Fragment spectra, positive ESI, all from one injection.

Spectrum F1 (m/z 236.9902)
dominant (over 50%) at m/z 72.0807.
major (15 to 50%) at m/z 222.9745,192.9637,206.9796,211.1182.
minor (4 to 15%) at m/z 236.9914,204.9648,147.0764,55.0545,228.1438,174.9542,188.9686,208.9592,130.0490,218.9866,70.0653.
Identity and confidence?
Likely inorganic or metal-containing ion. This scan alone may not settle the call. Confidence 0.78. Eluted at 0.9 min.

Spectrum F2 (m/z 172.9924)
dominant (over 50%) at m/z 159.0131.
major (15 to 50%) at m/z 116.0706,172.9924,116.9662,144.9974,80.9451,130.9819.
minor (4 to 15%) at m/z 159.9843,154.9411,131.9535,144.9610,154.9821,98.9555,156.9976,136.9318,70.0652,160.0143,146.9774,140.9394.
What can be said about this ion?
Likely inorganic or metal-containing ion. Confidence 0.80. Eluted at 0.9 min.

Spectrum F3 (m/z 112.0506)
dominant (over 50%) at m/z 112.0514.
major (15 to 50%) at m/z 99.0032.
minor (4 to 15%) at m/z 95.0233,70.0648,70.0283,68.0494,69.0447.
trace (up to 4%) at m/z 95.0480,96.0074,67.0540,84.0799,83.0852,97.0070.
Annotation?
Likely formula C4H5N3O ([M+H]+, ion C4H6N3O+). Eluted at 0.9 min.

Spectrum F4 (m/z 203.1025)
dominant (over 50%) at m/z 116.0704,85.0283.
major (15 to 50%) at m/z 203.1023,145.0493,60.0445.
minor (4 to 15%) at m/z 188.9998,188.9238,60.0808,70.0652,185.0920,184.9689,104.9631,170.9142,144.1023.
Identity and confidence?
[M+H]+ of C8H14N2O4; a weak lead is Ser-Pro, NC(CO)C(=O)N1CCCC1C(=O)O or something close to it. Class: Carboxylic acids and derivatives. Confidence 0.68. Eluted at 0.9 min.
Candidates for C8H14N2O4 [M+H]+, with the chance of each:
Ser-Pro, NC(CO)C(=O)N1CCCC1C(=O)O, p=0.68
none of these, p=0.32
Annotated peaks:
m/z 203.1023 C8H15N2O4+ (precursor)
m/z 185.0920 C8H13N2O3+
m/z 145.0493 C6H9O4+
m/z 144.1023 C7H14NO2+
m/z 116.0704 C5H10NO2+
m/z 85.0283 C4H5O2+
m/z 70.0652 C4H8N+
m/z 60.0808 C3H10N+
m/z 60.0445 C2H6NO+

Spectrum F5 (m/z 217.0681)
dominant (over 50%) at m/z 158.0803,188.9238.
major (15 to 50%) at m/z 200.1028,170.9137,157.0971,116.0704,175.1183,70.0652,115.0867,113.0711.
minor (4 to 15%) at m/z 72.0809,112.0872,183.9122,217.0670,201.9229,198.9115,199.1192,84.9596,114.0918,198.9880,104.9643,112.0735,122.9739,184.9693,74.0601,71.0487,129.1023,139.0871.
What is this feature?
Not annotated. Eluted at 1.0 min.

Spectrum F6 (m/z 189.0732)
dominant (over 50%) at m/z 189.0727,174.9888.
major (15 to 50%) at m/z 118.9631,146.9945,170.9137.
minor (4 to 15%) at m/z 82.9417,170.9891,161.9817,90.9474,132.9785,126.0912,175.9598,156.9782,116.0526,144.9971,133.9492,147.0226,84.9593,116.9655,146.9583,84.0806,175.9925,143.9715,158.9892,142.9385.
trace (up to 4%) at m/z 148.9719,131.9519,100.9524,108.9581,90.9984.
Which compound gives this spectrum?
Unassigned. Eluted at 1.0 min.

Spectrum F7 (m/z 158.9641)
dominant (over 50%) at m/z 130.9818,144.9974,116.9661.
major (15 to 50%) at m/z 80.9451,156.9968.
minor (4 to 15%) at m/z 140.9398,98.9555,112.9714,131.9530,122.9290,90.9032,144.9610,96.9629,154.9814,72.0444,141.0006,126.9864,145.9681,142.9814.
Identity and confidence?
Likely inorganic or metal-containing ion. Confidence 0.80. Eluted at 1.0 min.

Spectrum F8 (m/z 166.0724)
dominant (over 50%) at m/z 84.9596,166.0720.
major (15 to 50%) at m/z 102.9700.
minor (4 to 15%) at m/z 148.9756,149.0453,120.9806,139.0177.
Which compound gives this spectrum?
Best ion formula, uncertain: C6H8N5O+. The call may need more than this one scan. Some main peaks are unassigned, so the spectrum may be mixed. Eluted at 1.0 min.

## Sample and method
Source: Mus musculus
Mass spectrometer: Q Exactive HF
Study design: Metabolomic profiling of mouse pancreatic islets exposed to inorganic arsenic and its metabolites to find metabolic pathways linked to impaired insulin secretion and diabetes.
Material: pancreatic islets
Data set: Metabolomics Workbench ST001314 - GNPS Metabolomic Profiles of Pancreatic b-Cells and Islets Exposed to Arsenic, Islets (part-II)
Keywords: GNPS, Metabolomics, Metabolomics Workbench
